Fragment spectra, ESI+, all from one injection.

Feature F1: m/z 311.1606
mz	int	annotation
148.0396	100	C8H6NO2+
311.1606	90	C15H23N2O5+ (precursor)
211.1073	45	C10H15N2O3+
166.0500	41	C8H8NO3+
193.0971	38	C10H13N2O2+
209.1283	18	C11H17N2O2+
120.0448	17	C7H6NO+
309.1805	15
293.1492	14	C15H21N2O4+ (H2O lost)
112.0395	10	C5H6NO2+
194.0986	7
111.0558	7	C5H7N2O+
101.0585	6	C5H9O2+
149.0707	5	C8H9N2O+
147.0913	5	C9H11N2+
135.0339	5
180.0644	5	C9H10NO3+
136.0425	4
175.0850	4	C10H11N2O+
240.0512	4
209.0948	3
236.0529	3
What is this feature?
Best ion formula, uncertain: C15H23N2O5+. (p = 0.64). tR 3.0 min.

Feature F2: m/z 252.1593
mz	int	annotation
120.0807	100	C8H10N+
252.1596	89	C14H22NO3+ (precursor)
138.0918	70	C8H12NO+
134.0608	22	C8H8NO+
121.0832	22
129.1004	22
110.0720	19
191.0715	17
150.0909	15	C9H12NO+
236.1252	15
103.0565	15
105.0727	15
163.0377	14
208.0609	14
118.0603	14
164.0735	14
151.0435	13
178.0616	13
139.0996	13
122.0597	12	C7H8NO+
195.0904	12
188.0841	11
Which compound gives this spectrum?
Ion C14H22NO3+, likely [M+H]+ of C14H21NO3; structure open. (p = 0.81). tR 3.0 min.

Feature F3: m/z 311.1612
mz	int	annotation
148.0398	100	C8H6NO2+
311.1616	77	C15H23N2O5+ (precursor)
166.0498	56	C8H8NO3+
193.0966	26	C10H13N2O2+
211.1086	25	C10H15N2O3+
209.1271	21	C11H17N2O2+
309.1806	17
120.0449	15	C7H6NO+
112.0394	11	C5H6NO2+
293.1526	10
236.0565	7
147.0926	6	C9H11N2+
111.0546	6	C5H7N2O+
135.0335	5
194.0490	5
212.0954	5
180.0650	4	C9H10NO3+
110.0732	4
120.0803	4	C8H10N+
175.0854	4	C10H11N2O+
224.1143	4
135.0932	4
Identity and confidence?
Best ion formula, uncertain: C15H23N2O5+. (p = 0.64). tR 3.0 min.

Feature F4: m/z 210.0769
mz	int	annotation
136.0400	100	C7H6NO2+ (C3H6O2 lost)
108.0452	61	C6H6NO+
192.0654	31	C10H10NO3+ (H2O lost)
137.0420	15
164.0715	8	C9H10NO2+ (CH2O2 lost)
136.0772	7
109.0477	6
110.0618	5
146.0606	5	C9H8NO+ (CH2O2 + H2O lost)
164.0133	5
166.0867	4	C9H12NO2+ (CO2 lost)
160.0749	4
193.0685	4
121.0672	4
128.0493	3
210.0762	3	C10H12NO4+ (precursor)
107.0501	3
106.0622	3
194.0720	3
208.0286	3
205.9929	3
151.0938	3
Identity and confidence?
[M+H]+ of C10H11NO4, probably 2-hydroxy-5-(propanoylamino)benzoic acid, CCC(=O)Nc1ccc(O)c(C(=O)O)c1. (p = 0.77). tR 3.0 min.
Candidates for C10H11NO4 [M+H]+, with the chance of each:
2-hydroxy-5-(propanoylamino)benzoic acid, CCC(=O)Nc1ccc(O)c(C(=O)O)c1 (0.77)
other (0.23)

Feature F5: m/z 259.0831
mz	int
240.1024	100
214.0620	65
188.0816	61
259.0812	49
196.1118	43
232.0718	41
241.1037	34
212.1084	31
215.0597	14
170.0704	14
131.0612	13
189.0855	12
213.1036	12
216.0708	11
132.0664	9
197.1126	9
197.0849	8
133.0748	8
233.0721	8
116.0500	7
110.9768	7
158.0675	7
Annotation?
Best ion formula, uncertain: C12H11N4O3+. tR 3.1 min.

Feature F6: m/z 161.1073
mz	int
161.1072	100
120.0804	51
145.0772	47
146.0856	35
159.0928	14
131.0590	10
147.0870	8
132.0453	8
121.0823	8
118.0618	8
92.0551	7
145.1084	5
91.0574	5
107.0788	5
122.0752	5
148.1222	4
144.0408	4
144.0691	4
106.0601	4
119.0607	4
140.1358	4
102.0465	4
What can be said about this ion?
Best ion formula, uncertain: C10H13N2+. tR 3.1 min.

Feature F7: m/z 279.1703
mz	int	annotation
120.0808	100	C8H10N+
243.0734	36
103.0545	33	C8H7+
166.0867	22	C9H12NO2+
198.0493	15
129.1026	15	C6H13N2O+
153.0430	14
157.0964	13	C7H13N2O2+
188.0686	13
146.0596	12	C9H8NO+
158.0620	10
200.0703	10
147.0457	10
131.0863	10	C10H11+
176.0920	9
200.0370	9
122.0901	9
91.0573	9
199.1204	9
132.1034	9
202.0845	9	C12H12NO2+ (C3H11NO lost)
172.0350	9
Annotation?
Ion C15H23N2O3+, likely [M+H]+ of C15H22N2O3; structure open. (p = 0.82). tR 3.1 min.

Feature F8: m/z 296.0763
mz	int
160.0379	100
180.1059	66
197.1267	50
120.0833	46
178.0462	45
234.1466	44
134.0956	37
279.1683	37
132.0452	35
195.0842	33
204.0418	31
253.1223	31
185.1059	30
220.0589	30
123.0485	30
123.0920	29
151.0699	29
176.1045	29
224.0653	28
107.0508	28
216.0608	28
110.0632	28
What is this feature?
Best ion formula, uncertain: C13H14NO7+. Much of the strong signal is not assigned to this ion. tR 3.1 min.

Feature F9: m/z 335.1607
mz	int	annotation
335.1609	100	C17H23N2O5+ (precursor)
235.1076	83	C12H15N2O3+
135.0536	20	C7H7N2O+
129.1042	18
236.1116	16
120.0809	15	C8H10N+
227.1221	9
245.0995	9
110.0706	9
153.0627	9
166.0859	8	C9H12NO2+
152.0697	8	C8H10NO2+
134.0576	8
130.0471	7
195.0808	7	C14H11O+
247.0742	7
210.0983	7
284.0833	6
276.0894	6
163.0913	6
149.0714	6	C8H9N2O+
211.1430	6	C11H19N2O2+
Which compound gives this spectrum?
Ion C17H23N2O5+, likely [M+H]+ of C17H22N2O5; structure open. A better scan would help confirm this. (p = 0.74). tR 3.1 min.

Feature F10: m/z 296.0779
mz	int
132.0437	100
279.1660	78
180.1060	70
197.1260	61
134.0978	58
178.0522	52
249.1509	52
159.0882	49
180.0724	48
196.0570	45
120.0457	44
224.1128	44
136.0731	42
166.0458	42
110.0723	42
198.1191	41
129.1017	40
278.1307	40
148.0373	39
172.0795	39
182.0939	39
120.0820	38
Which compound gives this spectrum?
Best ion formula, uncertain: C13H14NO7+. Another ion of the same compound would help confirm this. Much of the strong signal is not assigned to this ion. tR 3.1 min.

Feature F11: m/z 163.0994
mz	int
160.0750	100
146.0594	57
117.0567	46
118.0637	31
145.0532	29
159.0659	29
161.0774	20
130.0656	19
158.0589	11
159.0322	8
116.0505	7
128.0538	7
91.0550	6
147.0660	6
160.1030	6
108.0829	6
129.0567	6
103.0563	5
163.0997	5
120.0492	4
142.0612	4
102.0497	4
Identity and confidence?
Losses from the precursor: C2H6O to 117.0567. By mass alone: 116.0505 C8H6N+, 91.0550 C7H7+. Formula: undetermined. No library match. tR 3.2 min.

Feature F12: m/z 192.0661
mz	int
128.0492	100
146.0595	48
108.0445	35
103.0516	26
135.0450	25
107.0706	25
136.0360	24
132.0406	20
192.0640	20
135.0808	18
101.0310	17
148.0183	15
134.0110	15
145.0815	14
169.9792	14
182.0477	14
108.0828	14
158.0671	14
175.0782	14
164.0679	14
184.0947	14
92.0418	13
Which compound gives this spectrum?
Ion C10H10NO3+, likely [M+H]+ of C10H9NO3; structure open. Much of the strong signal is not assigned to this ion. tR 3.3 min.

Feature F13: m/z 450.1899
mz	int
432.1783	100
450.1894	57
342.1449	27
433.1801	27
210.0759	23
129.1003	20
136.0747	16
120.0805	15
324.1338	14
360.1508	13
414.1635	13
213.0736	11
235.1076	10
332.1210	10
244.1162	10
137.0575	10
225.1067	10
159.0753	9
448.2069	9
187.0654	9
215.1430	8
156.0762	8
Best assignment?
Losses from the precursor: H2O to 432.1783. By mass alone: 120.0805 C8H10N+. Formula: undetermined. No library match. tR 3.3 min.

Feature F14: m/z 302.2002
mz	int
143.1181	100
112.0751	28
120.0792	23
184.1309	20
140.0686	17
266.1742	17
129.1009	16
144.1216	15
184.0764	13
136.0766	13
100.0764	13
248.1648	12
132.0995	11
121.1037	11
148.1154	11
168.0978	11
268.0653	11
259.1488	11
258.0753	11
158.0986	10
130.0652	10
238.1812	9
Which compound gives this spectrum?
By mass alone: 100.0764 C5H10NO+. Formula: undetermined. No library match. tR 3.4 min.

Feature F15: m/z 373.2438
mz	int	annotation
196.1433	100	C10H18N3O+
197.1277	94	C10H17N2O2+
215.1401	45	C10H19N2O3+
214.1537	42	C10H20N3O2+
224.1368	34
120.0807	28	C8H10N+
129.0644	28	C5H9N2O2+
132.0995	26
110.0711	23	C5H8N3+
130.0639	21	C9H8N+
198.1318	21
170.1170	20	C9H16NO2+
245.1819	20
113.0692	20
225.1144	19
129.1040	18
141.0666	15	C6H9N2O2+
152.1061	15	C9H14NO+
178.0827	15	C5H12N3O4+
203.0750	15
102.0583	14
133.0648	14	C9H9O+
Which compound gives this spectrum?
Ion C17H33N4O5+, likely [M+H]+ of C17H32N4O5; structure open. (p = 0.81). tR 3.5 min.

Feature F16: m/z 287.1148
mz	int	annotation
172.0858	100	C10H10N3+
243.0868	93	C12H11N4O2+ (C2H4O lost)
287.1140	88	C14H15N4O3+ (precursor)
173.1061	66	C11H13N2+
198.0655	44	C11H8N3O+ (C3H7NO2 lost)
138.0910	36	C8H12NO+
216.0755	30	C11H10N3O2+ (C3H5NO lost)
103.0538	29	C8H7+
120.0814	20	C8H10N+
198.0995	19
145.0764	17	C9H9N2+
200.0809	17	C11H10N3O+ (C3H5NO2 lost)
244.0983	17
186.0891	17
158.0798	14
174.1078	13
157.0706	13	C5H9N4O2+
269.1302	12
107.0501	12	C7H7O+
216.1111	11	C12H14N3O+ (C2HNO2 lost)
199.0691	11
131.0481	10	C9H7O+
Best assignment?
[M+H]+ of C14H14N4O3, probably 10-(2-hydroxyethyl)-7,8-dimethylbenzo[g]pteridine-2,4-dione, Cc1cc2nc3c(=O)[nH]c(=O)nc-3n(CCO)c2cc1C. (p = 0.74). tR 3.5 min.
Candidates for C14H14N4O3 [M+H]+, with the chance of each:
10-(2-hydroxyethyl)-7,8-dimethylbenzo[g]pteridine-2,4-dione, Cc1cc2nc3c(=O)[nH]c(=O)nc-3n(CCO)c2cc1C (0.74)
other (0.26)

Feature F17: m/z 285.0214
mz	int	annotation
108.0451	100	C6H6NO+
156.0114	82	C6H6NO2S+
92.0501	16	C6H6N+
130.0173	13	C4H5ClN3+
109.0471	9
158.0076	6
157.0157	6
132.0133	5
163.1069	4
172.0877	4
131.0853	3
269.1329	3
243.0852	3
173.1338	3
133.1021	3
93.0513	3
191.1424	3
175.1111	3
119.0867	2
149.0967	2
285.0244	2
105.0689	2
Best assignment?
[M+H]+ of C10H9ClN4O2S, probably Sulfachloropyridazine, Nc1ccc(S(=O)(=O)Nc2ccc(Cl)nn2)cc1. (p = 0.87). tR 3.6 min.
Candidates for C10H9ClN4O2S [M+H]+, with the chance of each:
Sulfachloropyridazine, Nc1ccc(S(=O)(=O)Nc2ccc(Cl)nn2)cc1 (0.87)
Sulfaclozine, Nc1ccc(S(=O)(=O)Nc2cncc(Cl)n2)cc1 (0.04)
other (0.09)

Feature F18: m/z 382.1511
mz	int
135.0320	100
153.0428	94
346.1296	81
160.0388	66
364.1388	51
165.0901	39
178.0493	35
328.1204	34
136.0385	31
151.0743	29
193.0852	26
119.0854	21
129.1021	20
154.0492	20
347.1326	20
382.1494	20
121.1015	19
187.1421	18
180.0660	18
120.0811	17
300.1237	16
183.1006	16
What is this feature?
Losses from the precursor: H2O to 364.1388, 2 H2O to 346.1296, 3 H2O to 328.1204. By mass alone: 121.1015 C9H13+, 120.0811 C8H10N+, 119.0854 C9H11+. Formula: undetermined. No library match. tR 3.7 min.

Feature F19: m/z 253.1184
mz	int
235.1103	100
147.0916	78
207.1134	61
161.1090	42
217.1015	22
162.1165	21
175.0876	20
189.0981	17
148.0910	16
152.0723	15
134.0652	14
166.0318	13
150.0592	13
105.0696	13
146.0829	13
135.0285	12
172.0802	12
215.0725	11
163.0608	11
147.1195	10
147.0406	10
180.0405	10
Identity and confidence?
Ion C12H17N2O4+, likely [M+H]+ of C12H16N2O4; structure open. tR 3.7 min.

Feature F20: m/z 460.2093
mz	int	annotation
317.1141	100
299.1032	84	C16H15N2O4+
318.1143	20	C20H16NO3+
300.1056	19
281.0932	12
138.0903	10	C8H12NO+
460.2144	8
120.0802	7	C8H10N+
304.0834	6	C15H14NO6+
301.1055	6
286.0759	5
271.1058	5	C15H15N2O3+
126.0909	5	C7H12NO+
129.1034	5
443.1905	4
199.1786	4	C11H23N2O+
287.0809	4
124.0771	4
139.0947	4
282.0993	4
323.1136	4
444.3086	4
Which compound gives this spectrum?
Best ion formula, uncertain: C23H30N3O7+. (p = 0.73). tR 3.8 min.

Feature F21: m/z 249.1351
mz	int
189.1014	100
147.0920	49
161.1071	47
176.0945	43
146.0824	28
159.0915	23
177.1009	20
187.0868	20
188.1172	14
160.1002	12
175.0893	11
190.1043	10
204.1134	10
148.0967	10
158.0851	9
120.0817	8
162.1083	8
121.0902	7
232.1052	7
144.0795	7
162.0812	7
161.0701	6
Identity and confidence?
Best ion formula, uncertain: C15H18N2Na+. Another ion of the same compound would help confirm this. Much of the strong signal is not assigned to this ion. tR 3.8 min.

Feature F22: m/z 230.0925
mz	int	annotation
159.0905	100	C10H11N2+ (C2HNO2 lost)
187.0859	39	C11H11N2O+ (HNCO lost)
132.0856	16
160.0969	13
182.0842	10
117.0592	10
116.0483	9	C8H6N+
158.0801	9
106.0718	9
156.0783	8
130.0646	8	C9H8N+
161.0938	8
118.0680	8
184.0831	7
188.0859	7
177.0720	6
146.0825	6
159.0104	6
185.0514	6
166.0873	5
210.0970	5
108.0496	5
Which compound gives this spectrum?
Ion C12H12N3O2+, likely [M+H]+ of C12H11N3O2; structure open. (p = 0.83). tR 3.9 min.

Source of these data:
Listed for the study as a whole: Homo sapiens, Rattus norvegicus
Mass spectrometer: maXis
Preparation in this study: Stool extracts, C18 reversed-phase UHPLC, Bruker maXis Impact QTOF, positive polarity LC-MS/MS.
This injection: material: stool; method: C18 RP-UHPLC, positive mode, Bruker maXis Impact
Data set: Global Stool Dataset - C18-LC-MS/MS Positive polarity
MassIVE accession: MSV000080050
